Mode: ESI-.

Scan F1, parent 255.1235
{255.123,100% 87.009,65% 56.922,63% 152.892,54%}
Composition C13H19O5-; not identified further. This scan alone may not settle the call. The spectrum may be mixed. Eluted at 863 s. Energy setting: 30.

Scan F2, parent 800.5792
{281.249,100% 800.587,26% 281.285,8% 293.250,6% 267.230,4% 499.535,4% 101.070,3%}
A weak lead: PE O-38:3, C43H82NO7P, [M+HCOO]-. Confidence 0.65. Eluted at 864 s. Energy setting: 30.
Fragment ions: 281.249 C18H33O2- | 281.285 C19H37O- | 800.587 precursor

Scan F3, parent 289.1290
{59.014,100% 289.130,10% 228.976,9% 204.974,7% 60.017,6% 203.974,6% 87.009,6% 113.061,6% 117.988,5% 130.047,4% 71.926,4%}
Composition C13H21O7-; not identified further. This scan alone may not settle the call. Confidence 0.90. The spectrum may be mixed. Eluted at 864 s. Energy setting: 30.
Fragment ions: 59.014 C2H3O2- | 87.009 C3H3O3- | 113.061 C6H9O2- | 289.130 precursor

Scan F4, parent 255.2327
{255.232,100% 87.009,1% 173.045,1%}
Composition C16H31O2-; not identified further. This scan alone may not settle the call. Eluted at 864 s. Energy setting: 30.

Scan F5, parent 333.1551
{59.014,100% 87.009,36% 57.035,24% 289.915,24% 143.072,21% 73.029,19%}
Composition C15H25O8-; not identified further. This scan alone may not settle the call. Confidence 0.96. Eluted at 864 s. Energy setting: 30.
Fragment ions: 57.035 C3H5O- | 59.014 C2H3O2- | 73.029 C3H5O2- | 87.009 C3H3O3- | 143.072 C7H11O3-

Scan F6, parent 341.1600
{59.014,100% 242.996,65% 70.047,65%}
Tentative composition C17H25O7-. The spectrum may be mixed. Eluted at 863 s. Energy setting: 30.

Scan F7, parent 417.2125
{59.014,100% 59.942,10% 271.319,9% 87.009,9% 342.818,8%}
Tentative composition C20H33O9-. Confidence 0.72. The spectrum may be mixed. Eluted at 864 s. Energy setting: 30.
Fragment ions: 59.014 C2H3O2- | 87.009 C3H3O3-

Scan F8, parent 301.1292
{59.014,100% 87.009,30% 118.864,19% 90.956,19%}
Tentative composition C14H21O7-. Confidence 0.61. The spectrum may be mixed. Eluted at 865 s. Energy setting: 30.
Fragment ions: 59.014 C2H3O2- | 87.009 C3H3O3-

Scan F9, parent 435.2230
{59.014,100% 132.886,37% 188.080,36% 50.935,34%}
Tentative composition C20H35O10-. This scan alone may not settle the call. Much of the strong signal is not assigned to this ion. Eluted at 864 s. Energy setting: 30.

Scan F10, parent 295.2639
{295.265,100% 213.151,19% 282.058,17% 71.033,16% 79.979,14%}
Tentative composition C19H35O2-. This scan alone may not settle the call. The spectrum may be mixed. Eluted at 863 s. Energy setting: 30.

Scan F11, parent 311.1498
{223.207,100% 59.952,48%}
Tentative composition C16H23O6-. Another ion of the same compound would help confirm this. The spectrum may be mixed. Eluted at 863 s. Energy setting: 30.

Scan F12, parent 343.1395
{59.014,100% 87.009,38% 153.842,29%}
Tentative composition C16H23O8-. Confidence 0.85. The spectrum may be mixed. Eluted at 863 s. Energy setting: 30.
Fragment ions: 59.014 C2H3O2- | 87.009 C3H3O3-

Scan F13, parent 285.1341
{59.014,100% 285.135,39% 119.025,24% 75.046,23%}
Composition C14H21O6-; not identified further. This scan alone may not settle the call. Confidence 0.97. The spectrum may be mixed. Eluted at 863 s. Energy setting: 30.
Fragment ions: 59.014 C2H3O2- | 285.135 precursor

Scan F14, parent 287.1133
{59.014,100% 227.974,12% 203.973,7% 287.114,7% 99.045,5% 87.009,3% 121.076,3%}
Tentative composition C13H19O7-. Confidence 0.56. The spectrum may be mixed. Eluted at 864 s. Energy setting: 30.
Fragment ions: 59.014 C2H3O2- | 99.045 C5H7O2- | 287.114 precursor

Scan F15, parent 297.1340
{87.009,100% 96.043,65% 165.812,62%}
Tentative composition C15H21O6-. This scan alone may not settle the call. The spectrum may be mixed. Eluted at 865 s. Energy setting: 30.

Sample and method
Organism: Caenorhabditis elegans
MS platform: Thermo Orbitrap ID-X Tribrid
Time: day 1 adult
Material: whole worms (day 1 adults)
Method: negative mode lipidomics, C18
Medium: NGM plates with OP50, 51 mM NaCl
Genotype: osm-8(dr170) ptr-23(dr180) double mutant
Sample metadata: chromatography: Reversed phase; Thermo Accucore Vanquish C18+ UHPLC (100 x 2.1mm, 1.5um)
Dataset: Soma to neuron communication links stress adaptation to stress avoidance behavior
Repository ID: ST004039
